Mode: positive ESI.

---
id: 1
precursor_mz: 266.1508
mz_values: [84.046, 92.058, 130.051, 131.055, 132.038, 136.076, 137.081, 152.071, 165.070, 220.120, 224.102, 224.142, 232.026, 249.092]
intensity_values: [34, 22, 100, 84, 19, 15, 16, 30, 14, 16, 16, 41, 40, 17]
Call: Mass differences fit C2H2O to 224.142. Fragments with one fitting formula: 130.051 C5H8NO3+. tR 20 s.

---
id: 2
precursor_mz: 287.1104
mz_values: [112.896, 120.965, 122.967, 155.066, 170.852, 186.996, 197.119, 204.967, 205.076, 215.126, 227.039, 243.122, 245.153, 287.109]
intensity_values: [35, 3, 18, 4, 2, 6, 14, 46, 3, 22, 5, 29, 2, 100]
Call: Composition C11H20NaO7+; not identified further. This scan alone may not settle the call. tR 21 s.

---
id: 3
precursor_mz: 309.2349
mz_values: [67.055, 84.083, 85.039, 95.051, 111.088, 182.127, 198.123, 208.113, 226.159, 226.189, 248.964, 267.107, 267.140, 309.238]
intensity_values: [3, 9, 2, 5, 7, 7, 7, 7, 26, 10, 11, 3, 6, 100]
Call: Fragments with one fitting formula: 85.039 C3H5N2O+, 67.055 C5H7+. tR 113 s.

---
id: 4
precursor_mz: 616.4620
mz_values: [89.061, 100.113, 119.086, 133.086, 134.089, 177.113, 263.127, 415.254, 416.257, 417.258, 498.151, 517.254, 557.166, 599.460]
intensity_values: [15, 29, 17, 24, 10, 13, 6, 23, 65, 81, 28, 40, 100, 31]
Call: Fragments with one fitting formula: 119.086 C9H11+, 100.113 C6H14N+. tR 115 s.

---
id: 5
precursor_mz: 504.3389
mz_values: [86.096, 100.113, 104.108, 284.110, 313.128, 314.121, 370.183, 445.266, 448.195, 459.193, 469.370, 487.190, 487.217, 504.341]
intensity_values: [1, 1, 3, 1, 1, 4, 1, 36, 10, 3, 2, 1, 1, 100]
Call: Mass differences fit C3H9N to 445.266. Fragments with one fitting formula: 104.108 C5H14NO+. tR 116 s.

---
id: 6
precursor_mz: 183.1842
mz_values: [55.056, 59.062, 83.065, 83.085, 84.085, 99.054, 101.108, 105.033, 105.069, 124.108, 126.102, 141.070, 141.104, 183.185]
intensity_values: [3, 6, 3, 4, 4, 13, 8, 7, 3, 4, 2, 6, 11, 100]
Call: Fragments with one fitting formula: 83.085 C6H11+. tR 118 s.

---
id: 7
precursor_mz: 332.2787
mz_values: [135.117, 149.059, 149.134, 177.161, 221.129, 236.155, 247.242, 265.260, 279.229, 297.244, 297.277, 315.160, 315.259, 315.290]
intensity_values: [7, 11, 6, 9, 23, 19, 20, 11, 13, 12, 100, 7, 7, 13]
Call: Tentative composition C18H38NO4+. The call may need more than this one scan. Much of the strong signal is not assigned to this ion. tR 146 s.

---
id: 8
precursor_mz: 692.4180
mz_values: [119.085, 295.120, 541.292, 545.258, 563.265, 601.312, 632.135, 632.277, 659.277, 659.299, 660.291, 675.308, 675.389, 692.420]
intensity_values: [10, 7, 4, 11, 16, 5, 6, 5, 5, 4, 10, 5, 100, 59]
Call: Fragments with one fitting formula: 119.085 C9H11+. tR 153 s.

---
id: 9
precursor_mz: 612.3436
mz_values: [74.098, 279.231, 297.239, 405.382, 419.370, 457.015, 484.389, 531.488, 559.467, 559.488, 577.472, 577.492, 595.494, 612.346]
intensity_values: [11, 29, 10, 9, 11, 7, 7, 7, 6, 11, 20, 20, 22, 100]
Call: Unknown. tR 173 s.

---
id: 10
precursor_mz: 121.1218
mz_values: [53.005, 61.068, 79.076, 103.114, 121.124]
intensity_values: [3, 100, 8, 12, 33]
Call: Tentative composition C6H17O2+. Much of the strong signal is not assigned to this ion. tR 180 s.

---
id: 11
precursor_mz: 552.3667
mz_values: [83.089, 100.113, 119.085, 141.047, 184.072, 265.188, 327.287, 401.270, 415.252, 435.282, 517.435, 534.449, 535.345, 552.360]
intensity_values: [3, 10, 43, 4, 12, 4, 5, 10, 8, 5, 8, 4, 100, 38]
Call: Fragments with one fitting formula: 119.085 C9H11+, 100.113 C6H14N+. tR 184 s.

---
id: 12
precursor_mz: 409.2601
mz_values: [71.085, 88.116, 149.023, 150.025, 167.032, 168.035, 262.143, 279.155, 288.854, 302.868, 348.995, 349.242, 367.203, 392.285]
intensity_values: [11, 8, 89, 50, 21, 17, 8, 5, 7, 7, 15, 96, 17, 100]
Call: Mass differences fit C2H4O2 to 349.242. Fragments with one fitting formula: 71.085 C5H11+. tR 201 s.

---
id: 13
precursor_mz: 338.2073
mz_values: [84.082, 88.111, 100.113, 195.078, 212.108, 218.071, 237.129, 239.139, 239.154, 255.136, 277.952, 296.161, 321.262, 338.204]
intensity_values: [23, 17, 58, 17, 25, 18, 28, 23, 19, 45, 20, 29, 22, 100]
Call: Mass differences fit C3H6 to 296.161. Fragments with one fitting formula: 100.113 C6H14N+, 84.082 C5H10N+. Commonly read as 84.082 (lysine or pipecolate immonium), though other structures fit. Ranked ion formulas (unconfirmed): C17H28N3O4+, score 0.34. tR 208 s.

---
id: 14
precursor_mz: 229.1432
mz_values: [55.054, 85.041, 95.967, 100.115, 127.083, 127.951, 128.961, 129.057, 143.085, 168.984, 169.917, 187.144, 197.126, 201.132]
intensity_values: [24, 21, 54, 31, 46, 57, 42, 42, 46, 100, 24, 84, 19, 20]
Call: Fragments with one fitting formula: 55.054 C4H7+. tR 226 s.

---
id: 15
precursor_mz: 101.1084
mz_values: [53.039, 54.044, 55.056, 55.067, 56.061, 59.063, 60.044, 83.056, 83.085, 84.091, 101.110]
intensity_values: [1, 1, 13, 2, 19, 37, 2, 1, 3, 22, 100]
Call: Mass differences fit C3H6 to 59.063. tR 303 s.

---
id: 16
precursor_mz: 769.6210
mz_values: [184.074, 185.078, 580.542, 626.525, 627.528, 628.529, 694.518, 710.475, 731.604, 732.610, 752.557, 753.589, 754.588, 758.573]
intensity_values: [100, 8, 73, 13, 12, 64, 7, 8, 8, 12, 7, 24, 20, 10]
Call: Tentative composition C44H86N2O6P+. tR 386 s.
Fragment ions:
184.074 C5H15NO4P+
626.525 C37H73NO4P+
731.604 C41H84N2O6P+ (C3H2 lost)
753.589 C43H82N2O6P+ (CH4 lost)

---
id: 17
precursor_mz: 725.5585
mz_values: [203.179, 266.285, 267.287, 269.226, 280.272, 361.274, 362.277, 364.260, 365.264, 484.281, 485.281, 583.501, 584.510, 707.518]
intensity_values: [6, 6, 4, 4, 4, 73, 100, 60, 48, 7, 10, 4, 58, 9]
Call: Ranked ion formulas (unconfirmed): C41H78N2O6P+, score 0.16. tR 400 s.

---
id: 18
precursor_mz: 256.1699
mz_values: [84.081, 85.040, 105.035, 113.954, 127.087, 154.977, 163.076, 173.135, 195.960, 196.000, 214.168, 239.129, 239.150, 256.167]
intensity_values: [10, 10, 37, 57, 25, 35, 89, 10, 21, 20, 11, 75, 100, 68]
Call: Fragments with one fitting formula: 84.081 C5H10N+. tR 505 s.

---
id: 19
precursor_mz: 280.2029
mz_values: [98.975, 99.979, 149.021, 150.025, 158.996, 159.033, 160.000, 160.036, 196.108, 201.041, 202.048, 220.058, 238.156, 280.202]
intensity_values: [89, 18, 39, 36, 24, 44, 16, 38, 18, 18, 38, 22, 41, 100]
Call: Mass differences fit C3H6 to 238.156. tR 518 s.

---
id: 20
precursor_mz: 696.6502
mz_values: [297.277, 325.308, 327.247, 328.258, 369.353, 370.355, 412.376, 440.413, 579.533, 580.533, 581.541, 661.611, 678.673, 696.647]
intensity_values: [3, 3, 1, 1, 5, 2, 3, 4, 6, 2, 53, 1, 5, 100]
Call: Tentative composition C43H86NO5+. tR 546 s.
Fragment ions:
369.353 C27H45+
440.413 C27H54NO3+
579.533 C37H71O4+
696.647 precursor

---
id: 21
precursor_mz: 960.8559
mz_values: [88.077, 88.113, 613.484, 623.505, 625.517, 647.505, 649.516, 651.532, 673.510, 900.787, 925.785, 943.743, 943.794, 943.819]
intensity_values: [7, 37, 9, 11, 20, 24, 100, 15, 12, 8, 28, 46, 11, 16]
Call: Fragments with one fitting formula: 88.113 C5H14N+, 88.077 C4H10NO+. tR 571 s.

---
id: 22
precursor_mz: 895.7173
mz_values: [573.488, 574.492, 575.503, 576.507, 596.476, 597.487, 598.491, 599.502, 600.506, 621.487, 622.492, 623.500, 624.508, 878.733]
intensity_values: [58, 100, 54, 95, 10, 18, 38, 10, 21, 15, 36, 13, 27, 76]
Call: Tentative composition C55H100KO6+. tR 593 s.
Fragment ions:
573.488 C37H65O4+
574.492 C39H67K+•
575.503 C37H67O4+
576.507 C39H69K+•
599.502 C39H67O4+
600.506 C41H69K+•
621.487 C36H70KO5+
623.500 C36H72KO5+

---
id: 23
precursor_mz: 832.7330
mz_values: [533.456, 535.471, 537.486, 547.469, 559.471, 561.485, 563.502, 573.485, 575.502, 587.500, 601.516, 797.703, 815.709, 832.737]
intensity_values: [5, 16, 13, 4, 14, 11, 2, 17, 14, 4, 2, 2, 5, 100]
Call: Composition C52H98NO6+; not identified further. Class: Glycerolipids. tR 600 s.
Fragment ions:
533.456 C34H61O4+
535.471 C34H63O4+
537.486 C34H65O4+
559.471 C36H63O4+
563.502 C36H67O4+
575.502 C37H67O4+
601.516 C39H69O4+
797.703 C52H93O5+ (H2O + NH3 lost)
815.709 C52H95O6+ (NH3 lost)
832.737 precursor

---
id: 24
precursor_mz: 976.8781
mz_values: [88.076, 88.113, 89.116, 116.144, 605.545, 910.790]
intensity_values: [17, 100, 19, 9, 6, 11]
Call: Fragments with one fitting formula: 116.144 C7H18N+, 88.113 C5H14N+, 88.076 C4H10NO+. tR 645 s.

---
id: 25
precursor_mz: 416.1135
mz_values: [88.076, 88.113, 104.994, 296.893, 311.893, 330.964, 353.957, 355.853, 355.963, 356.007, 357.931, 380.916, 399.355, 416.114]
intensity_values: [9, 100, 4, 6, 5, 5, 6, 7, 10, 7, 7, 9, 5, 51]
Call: Fragments with one fitting formula: 88.113 C5H14N+, 88.076 C4H10NO+. tR 744 s.

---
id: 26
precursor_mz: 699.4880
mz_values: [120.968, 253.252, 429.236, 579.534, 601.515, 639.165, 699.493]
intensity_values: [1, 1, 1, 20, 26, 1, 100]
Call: C37H73NaO8P+; most likely C37H73O8P as [M+Na]+. No structure assigned. Class: Glycerophospholipids. tR 865 s.
Fragment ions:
579.534 C35H72NaO4+
601.515 C37H70NaO4+ (H3PO4 lost)
699.493 precursor

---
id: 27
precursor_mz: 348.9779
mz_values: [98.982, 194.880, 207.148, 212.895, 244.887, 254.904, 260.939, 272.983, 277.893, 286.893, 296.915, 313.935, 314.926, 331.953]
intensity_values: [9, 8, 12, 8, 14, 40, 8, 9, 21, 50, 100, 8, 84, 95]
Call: Reads as inorganic or metal-containing ion. tR 899 s.

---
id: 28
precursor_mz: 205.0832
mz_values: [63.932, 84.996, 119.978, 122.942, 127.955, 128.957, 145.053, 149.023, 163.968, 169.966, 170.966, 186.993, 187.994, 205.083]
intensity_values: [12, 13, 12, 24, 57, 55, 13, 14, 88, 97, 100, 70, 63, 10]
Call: No annotation. tR 905 s.

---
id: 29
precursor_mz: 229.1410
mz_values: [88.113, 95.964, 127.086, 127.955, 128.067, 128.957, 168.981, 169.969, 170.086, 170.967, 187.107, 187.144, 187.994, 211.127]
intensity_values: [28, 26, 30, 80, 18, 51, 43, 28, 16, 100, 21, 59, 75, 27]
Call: No confident match or formula. tR 971 s.

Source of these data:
Organism: Homo sapiens
Sample metadata: material: plasma; treatment: rest; method: reversed-phase LC-MS, positive mode, QTOF; clinical group: scleroderma, high risk, borderline pulmonary pressures
Title: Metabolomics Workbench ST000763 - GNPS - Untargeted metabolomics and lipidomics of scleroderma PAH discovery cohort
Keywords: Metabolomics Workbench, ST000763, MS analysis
